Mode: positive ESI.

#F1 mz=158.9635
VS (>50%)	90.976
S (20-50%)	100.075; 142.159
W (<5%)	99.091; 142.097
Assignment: Unassigned. Retention time: 18 s.

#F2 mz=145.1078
VS (>50%)	86.060 [C4H8NO+ (piece *CCCC(N)=O)]
S (20-50%)	128.081 [C5H10N3O+ (loss of NH3)]; 145.108 [C5H13N4O+ precursor]
Assignment: [M+H]+ of C5H12N4O, probably 4-guanidinobutanamide, NC(=O)CCCN=C(N)N. Class: Carboxylic acids and derivatives. Confidence 0.86. Retention time: 19 s.
Candidates for C5H12N4O [M+H]+, with the chance of each: 0.86 4-guanidinobutanamide, NC(=O)CCCN=C(N)N | 0.04 4-(hydrazinylmethylideneamino)butanamide, NN=CNCCCC(N)=O | 0.10 none of these

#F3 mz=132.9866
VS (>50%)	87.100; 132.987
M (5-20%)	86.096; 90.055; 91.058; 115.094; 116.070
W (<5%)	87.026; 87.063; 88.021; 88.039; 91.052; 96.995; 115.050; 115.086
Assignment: Not annotated. Retention time: 19 s.

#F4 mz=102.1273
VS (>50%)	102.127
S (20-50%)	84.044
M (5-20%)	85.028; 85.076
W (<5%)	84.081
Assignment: Tentative composition C6H16N+. Retention time: 20 s.

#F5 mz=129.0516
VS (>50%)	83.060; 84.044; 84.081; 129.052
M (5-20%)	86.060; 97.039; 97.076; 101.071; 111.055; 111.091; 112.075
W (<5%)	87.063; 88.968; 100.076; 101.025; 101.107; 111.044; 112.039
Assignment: Small ions: 97.039 C4H5N2O+, 84.044 C4H6NO+, 83.060 C4H7N2+. Retention time: 21 s.

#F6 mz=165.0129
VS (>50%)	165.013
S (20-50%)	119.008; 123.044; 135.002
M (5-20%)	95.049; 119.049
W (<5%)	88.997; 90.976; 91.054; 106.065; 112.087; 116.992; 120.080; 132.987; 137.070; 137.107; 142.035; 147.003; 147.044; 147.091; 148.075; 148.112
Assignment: Neutral losses: H2O to 147.003, CH2O to 135.002, CH2O2 to 119.008. Retention time: 21 s.

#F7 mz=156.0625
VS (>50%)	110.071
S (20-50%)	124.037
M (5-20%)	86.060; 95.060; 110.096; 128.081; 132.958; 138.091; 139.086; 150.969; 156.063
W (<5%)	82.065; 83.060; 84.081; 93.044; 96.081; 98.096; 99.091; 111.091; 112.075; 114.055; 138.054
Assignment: Tentative composition C5H11NNaO3+. This ion alone may not settle the call. Retention time: 22 s.

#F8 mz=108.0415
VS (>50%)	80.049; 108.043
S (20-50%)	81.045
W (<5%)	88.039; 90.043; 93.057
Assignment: Unknown. Retention time: 22 s.

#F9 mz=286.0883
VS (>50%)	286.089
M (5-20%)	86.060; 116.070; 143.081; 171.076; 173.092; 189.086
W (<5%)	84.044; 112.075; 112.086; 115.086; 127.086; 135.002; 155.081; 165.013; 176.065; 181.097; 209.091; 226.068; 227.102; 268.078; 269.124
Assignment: Composition C10H17NNaO7+; not identified further. This ion alone may not settle the call. Retention time: 22 s.

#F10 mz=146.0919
VS (>50%)	86.060 [C4H8NO+ (loss of CH4N2O)]; 86.096; 87.044 [C4H7O2+ (loss of CH5N3)]; 146.092 [C5H12N3O2+ precursor]
S (20-50%)	104.070 [C4H10NO2+ (loss of CH2N2)]
M (5-20%)	87.055 [C3H7N2O+ (loss of C2H5NO)]; 87.063; 100.075; 114.066 [C4H8N3O+ (loss of CH4O)]; 128.070; 128.081 [C5H10N3O+ (loss of H2O)]; 128.107; 129.065 [C5H9N2O2+ (loss of NH3)]
W (<5%)	82.065; 84.044 [C4H6NO+ (loss of CH6N2O)]; 84.081; 85.065; 100.039 [C4H6NO2+ (loss of CH6N2)]; 100.112; 111.055 [C5H7N2O+ (loss of H2O + NH3)]; 114.091; 129.084
Assignment: [M+H]+ of C5H11N3O2; best candidate, uncertain: 4-guanidinobutanoic acid, NC(N)=NCCCC(=O)O. Class: Carboxylic acids and derivatives. Confidence 0.64. Retention time: 23 s.
Candidates for C5H11N3O2 [M+H]+, with the chance of each: 0.64 4-guanidinobutanoic acid, NC(N)=NCCCC(=O)O | 0.07 4-(hydrazinylmethylideneamino)butanoic acid, NN=CNCCCC(=O)O | 0.29 none of these

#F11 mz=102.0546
VS (>50%)	84.044 [C4H6NO+ (loss of H2O)]; 85.076; 102.055 [C4H8NO2+ precursor]
S (20-50%)	85.028 [C4H5O2+ (loss of NH3)]
W (<5%)	84.081
Assignment: Ion C4H8NO2+, likely [M+H]+ of C4H7NO2; structure open. Confidence 0.92. Retention time: 23 s.
Candidates, with the chance of each: 0.08 4-aminobut-2-enoic acid, NCC=CC(=O)O as [M+H]+ | 0.06 .gamma.-Amino-.beta.-hydroxybutyric acid, NCC(O)CC(=O)O as [M+H-H2O]+ | 0.04 2-aminocyclopropane-1-carboxylic acid, NC1CC1C(=O)O as [M+H]+ | 0.82 none of these

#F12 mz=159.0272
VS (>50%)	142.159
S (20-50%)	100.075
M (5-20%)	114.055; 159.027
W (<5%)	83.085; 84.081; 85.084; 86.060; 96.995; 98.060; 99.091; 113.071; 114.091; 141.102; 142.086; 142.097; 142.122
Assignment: Composition C5H4N4NaO+; not identified further. This ion alone may not settle the call. Some main peaks are unassigned, so the spectrum may be mixed. Retention time: 23 s.

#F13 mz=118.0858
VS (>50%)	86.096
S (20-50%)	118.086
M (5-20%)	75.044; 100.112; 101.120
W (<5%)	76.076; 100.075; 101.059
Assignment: Composition C5H12NO2+; not identified further. Retention time: 24 s.

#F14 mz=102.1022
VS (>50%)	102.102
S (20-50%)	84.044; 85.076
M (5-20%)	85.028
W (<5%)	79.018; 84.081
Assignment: Ion C4H12N3+, likely [M+H]+ of C4H11N3; structure open. Retention time: 24 s.

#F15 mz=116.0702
VS (>50%)	98.060 [C5H8NO+ (loss of H2O)]; 116.070 [C5H10NO2+ precursor]
S (20-50%)	84.044 [C4H6NO+ (loss of CH4O)]; 93.036; 99.044 [C5H7O2+ (loss of NH3)]
M (5-20%)	75.026; 88.076 [C4H10NO+ (loss of CO)]; 98.070
W (<5%)	86.096; 88.047; 98.024; 98.096; 99.007; 102.055; 105.020
Assignment: Ion C5H10NO2+, likely [M+H]+ of C5H9NO2; structure open. Confidence 0.78. Retention time: 26 s.

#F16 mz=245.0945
VS (>50%)	181.096 [C9H13N2O2+ (loss of CH4OS)]
M (5-20%)	125.070 [C6H9N2O+]; 132.065 [C5H10NO3+]; 142.158; 228.195; 245.095 [C10H17N2O3S+ precursor]
W (<5%)	86.096 [C5H12N+]; 140.143; 153.065; 153.102; 154.158; 227.084
Assignment: Tentatively Cyclo(L-Pro-OMet), C[S+]([O-])CCC1NC(=O)C2CCCN2C1=O or a related isomer (C10H16N2O3S, [M+H]+). Class: Carboxylic acids and derivatives. Confidence 0.60. Retention time: 27 s.
Candidates for C10H16N2O3S [M+H]+, with the chance of each: 0.60 Cyclo(L-Pro-OMet), C[S+]([O-])CCC1NC(=O)C2CCCN2C1=O | 0.40 none of these

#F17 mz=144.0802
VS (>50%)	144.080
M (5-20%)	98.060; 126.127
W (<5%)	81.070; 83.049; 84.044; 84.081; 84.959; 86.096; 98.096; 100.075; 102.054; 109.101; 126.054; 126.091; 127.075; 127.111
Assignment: Tentative composition C10H10N+. Retention time: 27 s.

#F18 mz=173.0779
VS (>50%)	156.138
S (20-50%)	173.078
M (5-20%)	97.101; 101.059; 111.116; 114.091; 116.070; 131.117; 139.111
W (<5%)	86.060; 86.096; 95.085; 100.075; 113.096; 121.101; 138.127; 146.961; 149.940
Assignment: Composition C6H14NaO4+; not identified further. This ion alone may not settle the call. Some main peaks are unassigned, so the spectrum may be mixed. Retention time: 28 s.

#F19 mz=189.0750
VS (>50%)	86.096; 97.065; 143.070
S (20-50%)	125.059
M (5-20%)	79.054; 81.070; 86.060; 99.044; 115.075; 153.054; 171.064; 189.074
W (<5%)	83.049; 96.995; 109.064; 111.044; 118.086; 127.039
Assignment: Neutral losses: CH2O2 to 143.070, CH2O2 + H2O to 125.059, C2H2O3 to 115.075. Small ions: 143.070 C7H11O3+, 125.059 C7H9O2+, 115.075 C6H11O2+, 99.044 C5H7O2+, 97.065 C6H9O+, 86.060 C4H8NO+, 81.070 C6H9+, 79.054 C6H7+. Retention time: 28 s.

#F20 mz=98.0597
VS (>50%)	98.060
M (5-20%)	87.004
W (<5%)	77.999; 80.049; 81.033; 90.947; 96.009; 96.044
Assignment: Ion C5H8NO+, likely [M+H]+ of C5H7NO; structure open. Retention time: 29 s.

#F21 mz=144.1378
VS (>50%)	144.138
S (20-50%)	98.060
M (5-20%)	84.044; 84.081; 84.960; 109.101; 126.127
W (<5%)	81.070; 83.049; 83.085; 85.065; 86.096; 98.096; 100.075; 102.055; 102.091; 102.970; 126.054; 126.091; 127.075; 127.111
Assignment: Ion C8H18NO+, likely [M+H]+ of C8H17NO; structure open. Retention time: 29 s.

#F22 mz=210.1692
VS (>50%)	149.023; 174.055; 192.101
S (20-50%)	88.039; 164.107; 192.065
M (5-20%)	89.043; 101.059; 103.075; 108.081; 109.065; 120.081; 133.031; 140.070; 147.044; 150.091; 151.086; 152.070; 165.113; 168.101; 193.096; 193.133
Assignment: Composition C9H24NO4+; not identified further. This scan alone may not settle the call. Retention time: 38 s.

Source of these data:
Organism or sample type: Homo sapiens
MS platform: Q Exactive
Material: tooth powder
Extract: methanol-water (1:1)
Method: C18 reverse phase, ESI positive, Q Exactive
Clinical group: no disease reported
Dataset: phase2 1000 teeth
Tags: Teeth, Stains
Repository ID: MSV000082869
